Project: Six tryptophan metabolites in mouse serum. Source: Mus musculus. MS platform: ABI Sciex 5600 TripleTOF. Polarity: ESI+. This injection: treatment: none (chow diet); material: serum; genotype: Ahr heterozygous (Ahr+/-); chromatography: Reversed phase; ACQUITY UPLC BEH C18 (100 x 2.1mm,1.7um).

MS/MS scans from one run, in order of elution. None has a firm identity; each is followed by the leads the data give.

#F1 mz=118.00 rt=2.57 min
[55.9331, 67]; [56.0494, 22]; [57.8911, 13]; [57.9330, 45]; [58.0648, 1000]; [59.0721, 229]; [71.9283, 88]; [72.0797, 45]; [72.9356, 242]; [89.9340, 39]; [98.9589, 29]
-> Reads as inorganic or metal-containing ion. A better scan would help confirm this. Confidence 0.78.

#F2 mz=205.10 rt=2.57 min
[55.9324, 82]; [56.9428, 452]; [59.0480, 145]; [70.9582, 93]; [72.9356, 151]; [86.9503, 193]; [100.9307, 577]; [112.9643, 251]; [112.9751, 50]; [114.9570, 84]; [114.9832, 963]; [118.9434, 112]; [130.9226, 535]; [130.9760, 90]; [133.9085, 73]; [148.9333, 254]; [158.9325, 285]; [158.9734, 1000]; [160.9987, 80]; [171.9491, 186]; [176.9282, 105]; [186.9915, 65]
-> Reads as inorganic or metal-containing ion. Confidence 0.80.

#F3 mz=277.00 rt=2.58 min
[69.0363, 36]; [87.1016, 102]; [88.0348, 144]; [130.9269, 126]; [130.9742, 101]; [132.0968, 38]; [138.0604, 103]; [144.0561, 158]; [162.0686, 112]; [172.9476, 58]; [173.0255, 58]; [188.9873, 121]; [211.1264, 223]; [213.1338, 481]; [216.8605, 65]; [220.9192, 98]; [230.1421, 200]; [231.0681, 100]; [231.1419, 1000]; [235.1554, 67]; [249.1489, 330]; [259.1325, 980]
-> Reads as inorganic or metal-containing ion. A better scan would help confirm this. Confidence 0.78. The spectrum may be mixed.

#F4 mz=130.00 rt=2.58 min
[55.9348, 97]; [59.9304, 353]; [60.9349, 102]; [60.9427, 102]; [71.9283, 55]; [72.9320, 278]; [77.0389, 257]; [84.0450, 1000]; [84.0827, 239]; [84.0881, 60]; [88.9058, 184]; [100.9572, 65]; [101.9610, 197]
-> Reads as inorganic or metal-containing ion. A better scan would help confirm this. Confidence 0.78.

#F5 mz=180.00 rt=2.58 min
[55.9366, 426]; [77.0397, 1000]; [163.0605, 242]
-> Reads as inorganic or metal-containing ion. A better scan would help confirm this. Confidence 0.78.

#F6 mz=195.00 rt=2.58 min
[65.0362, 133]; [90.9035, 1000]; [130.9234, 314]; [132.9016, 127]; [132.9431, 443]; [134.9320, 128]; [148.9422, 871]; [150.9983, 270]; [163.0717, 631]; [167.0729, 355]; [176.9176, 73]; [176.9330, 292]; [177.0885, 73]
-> Reads as inorganic or metal-containing ion. A better scan would help confirm this. Confidence 0.78.

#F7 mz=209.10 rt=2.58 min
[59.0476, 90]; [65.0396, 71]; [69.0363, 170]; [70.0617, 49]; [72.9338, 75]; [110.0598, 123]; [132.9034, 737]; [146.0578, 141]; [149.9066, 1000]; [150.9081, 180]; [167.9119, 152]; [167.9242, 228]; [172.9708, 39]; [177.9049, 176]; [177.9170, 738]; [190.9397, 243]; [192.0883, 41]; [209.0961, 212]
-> Reads as inorganic or metal-containing ion. Confidence 0.80.

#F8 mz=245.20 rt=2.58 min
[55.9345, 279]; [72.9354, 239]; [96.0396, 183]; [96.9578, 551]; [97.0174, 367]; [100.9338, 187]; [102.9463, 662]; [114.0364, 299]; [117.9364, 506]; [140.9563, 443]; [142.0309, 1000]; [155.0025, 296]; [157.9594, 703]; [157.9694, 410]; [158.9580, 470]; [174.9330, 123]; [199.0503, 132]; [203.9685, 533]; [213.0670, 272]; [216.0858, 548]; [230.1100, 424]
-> Reads as inorganic or metal-containing ion. A better scan would help confirm this. Confidence 0.78.
